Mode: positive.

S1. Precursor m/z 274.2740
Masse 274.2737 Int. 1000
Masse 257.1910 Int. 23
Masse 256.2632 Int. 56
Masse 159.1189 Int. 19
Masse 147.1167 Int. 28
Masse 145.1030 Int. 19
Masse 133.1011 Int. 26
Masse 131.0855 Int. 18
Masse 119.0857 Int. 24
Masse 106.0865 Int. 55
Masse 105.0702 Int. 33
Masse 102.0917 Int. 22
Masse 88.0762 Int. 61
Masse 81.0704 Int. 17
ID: Composition C16H36NO2+; not identified further. It comes off at 4.3 min.

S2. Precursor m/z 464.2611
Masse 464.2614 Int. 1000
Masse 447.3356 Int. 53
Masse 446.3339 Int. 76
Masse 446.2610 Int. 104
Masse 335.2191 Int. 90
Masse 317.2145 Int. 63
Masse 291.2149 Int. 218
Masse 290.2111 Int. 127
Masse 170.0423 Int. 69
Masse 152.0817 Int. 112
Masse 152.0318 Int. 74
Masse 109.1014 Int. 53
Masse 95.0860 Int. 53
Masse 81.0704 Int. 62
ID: Composition C23H39NNaO7+; not identified further. Class: Carboxylic acids and derivatives. Another ion of the same compound would help confirm this. It comes off at 4.3 min.
Annotated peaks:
81.0704: C6H9+
95.0860: C7H11+
109.1014: C8H13+
152.0318: C5H7NNaO3+
170.0423: C5H9NNaO4+
290.2111: C18H28NO2+
335.2191: C18H32NaO4+
464.2614: C23H39NNaO7+ (precursor)

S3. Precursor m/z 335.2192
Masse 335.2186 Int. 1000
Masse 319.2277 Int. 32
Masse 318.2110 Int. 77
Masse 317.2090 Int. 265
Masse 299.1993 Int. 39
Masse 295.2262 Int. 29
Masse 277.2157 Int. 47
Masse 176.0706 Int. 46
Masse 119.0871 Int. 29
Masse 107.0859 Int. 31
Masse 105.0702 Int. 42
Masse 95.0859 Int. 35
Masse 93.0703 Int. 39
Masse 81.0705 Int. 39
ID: Likely formula C18H32O4 ([M+Na]+, ion C18H32NaO4+). It comes off at 4.3 min.
Annotated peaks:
81.0705: C6H9+
93.0703: C7H9+
95.0859: C7H11+
105.0702: C8H9+
107.0859: C8H11+
277.2157: C18H29O2+ (H3NaO2 lost)
295.2262: C18H31O3+ (HNaO lost)
317.2090: C18H30NaO3+ (H2O lost)
335.2186: C18H32NaO4+ (precursor)

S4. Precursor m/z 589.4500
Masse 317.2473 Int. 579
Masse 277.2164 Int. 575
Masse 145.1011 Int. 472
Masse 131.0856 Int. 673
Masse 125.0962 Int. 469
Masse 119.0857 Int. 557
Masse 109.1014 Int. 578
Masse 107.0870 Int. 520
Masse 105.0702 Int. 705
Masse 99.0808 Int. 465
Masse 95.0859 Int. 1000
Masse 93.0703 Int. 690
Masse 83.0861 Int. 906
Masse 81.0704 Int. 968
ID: Fragments with one fitting formula: 145.1011 C11H13+, 131.0856 C10H11+, 119.0857 C9H11+, 109.1014 C8H13+, 105.0702 C8H9+, 99.0808 C6H11O+, 95.0859 C7H11+, 93.0703 C7H9+, 83.0861 C6H11+, 81.0704 C6H9+. It comes off at 4.3 min.

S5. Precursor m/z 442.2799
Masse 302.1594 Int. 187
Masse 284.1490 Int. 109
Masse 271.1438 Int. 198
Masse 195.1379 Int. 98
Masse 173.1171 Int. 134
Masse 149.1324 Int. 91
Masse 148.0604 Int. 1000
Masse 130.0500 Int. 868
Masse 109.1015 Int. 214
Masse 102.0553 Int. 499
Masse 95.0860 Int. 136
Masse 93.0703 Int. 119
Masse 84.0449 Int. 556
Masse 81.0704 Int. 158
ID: Likely formula C23H39NO7 ([M+H]+, ion C23H40NO7+). Class: Carboxylic acids and derivatives. It comes off at 4.3 min.
Annotated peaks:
81.0704: C6H9+
84.0449: C4H6NO+
93.0703: C7H9+
95.0860: C7H11+
102.0553: C4H8NO2+
109.1015: C8H13+
130.0500: C5H8NO3+
148.0604: C5H10NO4+
149.1324: C11H17+
173.1171: C9H17O3+
195.1379: C12H19O2+
284.1490: C14H22NO5+
302.1594: C14H24NO6+

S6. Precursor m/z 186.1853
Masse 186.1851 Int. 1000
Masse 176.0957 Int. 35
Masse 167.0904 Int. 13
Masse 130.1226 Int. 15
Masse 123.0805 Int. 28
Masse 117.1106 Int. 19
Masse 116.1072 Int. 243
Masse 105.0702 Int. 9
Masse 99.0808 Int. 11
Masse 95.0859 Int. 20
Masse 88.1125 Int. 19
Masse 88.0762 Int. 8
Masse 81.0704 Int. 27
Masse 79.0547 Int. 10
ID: [M+H]+ of C11H23NO; a weak lead is N-pentylhexanamide, CCCCCNC(=O)CCCCC or something close to it. It comes off at 4.3 min.
Annotated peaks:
79.0547: C6H7+
81.0704: C6H9+
88.1125: C5H14N+ (C6H10O lost)
95.0859: C7H11+ (C4H13NO lost)
99.0808: C6H11O+ (C5H13N lost)
116.1072: C6H14NO+ (C5H10 lost)
130.1226: C7H16NO+ (C4H8 lost)
186.1851: C11H24NO+ (precursor)

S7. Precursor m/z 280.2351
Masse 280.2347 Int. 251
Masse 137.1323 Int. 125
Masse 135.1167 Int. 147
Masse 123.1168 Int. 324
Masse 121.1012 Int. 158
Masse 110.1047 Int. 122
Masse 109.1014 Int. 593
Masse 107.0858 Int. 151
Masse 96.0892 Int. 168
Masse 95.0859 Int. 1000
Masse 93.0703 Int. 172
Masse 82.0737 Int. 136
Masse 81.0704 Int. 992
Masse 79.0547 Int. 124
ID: Composition C18H31O2+; not identified further. The selected precursor is its M+1 isotope peak. It comes off at 4.3 min.

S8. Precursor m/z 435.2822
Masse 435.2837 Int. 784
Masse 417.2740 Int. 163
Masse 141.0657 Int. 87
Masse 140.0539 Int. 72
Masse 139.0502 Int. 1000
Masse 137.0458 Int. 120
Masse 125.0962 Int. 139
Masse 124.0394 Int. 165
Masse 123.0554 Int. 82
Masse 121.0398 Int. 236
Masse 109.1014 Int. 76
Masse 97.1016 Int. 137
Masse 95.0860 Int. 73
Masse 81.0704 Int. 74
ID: Fragments with one fitting formula: 141.0657 C6H9N2O2+, 139.0502 C6H7N2O2+, 137.0458 C5H5N4O+, 124.0394 C6H6NO2+, 123.0554 C6H7N2O+, 109.1014 C8H13+, 97.1016 C7H13+, 95.0860 C7H11+, 81.0704 C6H9+. Candidate ion formulas, none certain: C22H40N2NaO5+ (score 0.10, explains 87%). It comes off at 4.4 min.

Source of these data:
Species named by the depositors: Homo sapiens
Acquired on: Q Exactive
Preparation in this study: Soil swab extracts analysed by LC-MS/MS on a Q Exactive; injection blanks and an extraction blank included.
Sample: time: 14 days since placement; health: post rupture; treatment: corpse decomposition; material: soil beneath corpse left hip; setting: pine forest
Dataset: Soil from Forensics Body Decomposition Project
